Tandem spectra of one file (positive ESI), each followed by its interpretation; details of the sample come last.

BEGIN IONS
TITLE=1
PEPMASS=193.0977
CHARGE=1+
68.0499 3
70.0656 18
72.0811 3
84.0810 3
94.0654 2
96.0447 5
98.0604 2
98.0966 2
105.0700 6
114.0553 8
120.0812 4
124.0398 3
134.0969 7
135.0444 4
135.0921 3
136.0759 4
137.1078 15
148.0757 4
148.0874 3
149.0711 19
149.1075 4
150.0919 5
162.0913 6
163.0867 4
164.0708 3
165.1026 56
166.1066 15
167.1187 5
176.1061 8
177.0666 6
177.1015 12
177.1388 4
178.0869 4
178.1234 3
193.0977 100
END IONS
Ion formula probably C10H13N2O2+. This scan alone may not settle the call. tR 68 s.
Assigned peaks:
  68.0499 C4H6N+
  70.0656 C4H8N+
  72.0811 C4H10N+
  84.0810 C5H10N+
  94.0654 C6H8N+ (loss of C4H5NO2)
  96.0447 C5H6NO+ (loss of C5H7NO)
  98.0604 C5H8NO+ (loss of C5H5NO)
  105.0700 C8H9+ (loss of C2H4N2O2)
  114.0553 C5H8NO2+ (loss of C5H5N)
  120.0812 C8H10N+ (loss of C2H3NO2)
  124.0398 C6H6NO2+ (loss of C4H7N)
  134.0969 C9H12N+ (loss of CHNO2)
  135.0444 C8H7O2+ (loss of C2H6N2)
  135.0921 C8H11N2+ (loss of C2H2O2)
  136.0759 C8H10NO+ (loss of C2H3NO)
  137.1078 C8H13N2+ (loss of C2O2)
  148.0757 C9H10NO+ (loss of CH3NO)
  149.0711 C8H9N2O+ (loss of C2H4O)
  149.1075 C9H13N2+ (loss of CO2)
  150.0919 C9H12NO+ (loss of HNCO)
  163.0867 C9H11N2O+ (loss of CH2O)
  164.0708 C9H10NO2+ (loss of CH3N)
  165.1026 C9H13N2O+ (loss of CO)
  177.0666 C9H9N2O2+ (loss of CH4)
  193.0977 precursor
Ranked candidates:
  O=C1C2CCCN2C(=O)C2=CCCN12 as [M+H]+ (in silico), p=9%
  Pelopurin A, O=C1C2CCCN2C(=O)C2(O)CCCN12 as [M+H-H2O]+, p=3%
  other, p=88%

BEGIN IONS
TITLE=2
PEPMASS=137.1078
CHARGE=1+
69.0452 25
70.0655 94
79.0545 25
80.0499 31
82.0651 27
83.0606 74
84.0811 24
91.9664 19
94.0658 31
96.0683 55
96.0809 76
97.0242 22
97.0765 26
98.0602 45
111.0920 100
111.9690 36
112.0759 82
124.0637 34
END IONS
Ion formula probably C8H13N2+. tR 70 s.
Assigned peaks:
  69.0452 C3H5N2+ (loss of C5H8)
  70.0655 C4H8N+ (loss of C4H5N)
  79.0545 C6H7+ (loss of C2H6N2)
  80.0499 C5H6N+ (loss of C3H7N)
  82.0651 C5H8N+ (loss of C3H5N)
  83.0606 C4H7N2+ (loss of C4H6)
  84.0811 C5H10N+ (loss of C3H3N)
  94.0658 C6H8N+ (loss of C2H5N)
  96.0809 C6H10N+ (loss of C2H3N)
  97.0765 C5H9N2+ (loss of C3H4)
  111.0920 C6H11N2+ (loss of C2H2)

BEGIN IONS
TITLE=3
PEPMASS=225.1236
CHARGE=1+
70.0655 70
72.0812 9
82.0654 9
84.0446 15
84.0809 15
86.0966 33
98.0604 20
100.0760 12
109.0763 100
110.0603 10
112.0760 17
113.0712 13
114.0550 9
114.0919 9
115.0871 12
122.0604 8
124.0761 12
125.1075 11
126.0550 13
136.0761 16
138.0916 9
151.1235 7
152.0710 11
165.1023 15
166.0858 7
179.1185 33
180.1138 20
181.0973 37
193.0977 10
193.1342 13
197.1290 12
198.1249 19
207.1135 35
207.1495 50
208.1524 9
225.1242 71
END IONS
Ion C11H17N2O3+, likely [M+H]+ of C11H16N2O3; structure open. tR 70 s.
Assigned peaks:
  70.0655 C4H8N+
  72.0812 C4H10N+
  82.0654 C5H8N+
  84.0446 C4H6NO+
  84.0809 C5H10N+
  86.0966 C5H12N+
  98.0604 C5H8NO+
  100.0760 C5H10NO+
  109.0763 C6H9N2+
  110.0603 C6H8NO+
  112.0760 C6H10NO+
  113.0712 C5H9N2O+
  114.0550 C5H8NO2+
  114.0919 C6H12NO+
  115.0871 C5H11N2O+
  122.0604 C7H8NO+
  124.0761 C7H10NO+
  125.1075 C7H13N2+
  126.0550 C6H8NO2+ (loss of C5H9NO)
  136.0761 C8H10NO+ (loss of C3H7NO2)
  138.0916 C8H12NO+ (loss of C3H5NO2)
  151.1235 C9H15N2+ (loss of C2H2O3)
  152.0710 C8H10NO2+ (loss of C3H7NO)
  165.1023 C9H13N2O+ (loss of C2H4O2)
  166.0858 C9H12NO2+ (loss of C2H5NO)
  179.1185 C10H15N2O+ (loss of CH2O2)
  181.0973 C9H13N2O2+ (loss of C2H4O)
  193.0977 C10H13N2O2+ (loss of CH4O)
  197.1290 C10H17N2O2+ (loss of CO)
  207.1135 C11H15N2O2+ (loss of H2O)
  225.1242 precursor

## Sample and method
Organism or sample type: Homo sapiens
Mass spectrometer: Q Exactive
Treatment: hydrogen peroxide bleaching
Method: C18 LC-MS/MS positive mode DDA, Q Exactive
Material: tooth crown (enamel and dentin)
Project: phase 3 300 human teeth samples
Keywords: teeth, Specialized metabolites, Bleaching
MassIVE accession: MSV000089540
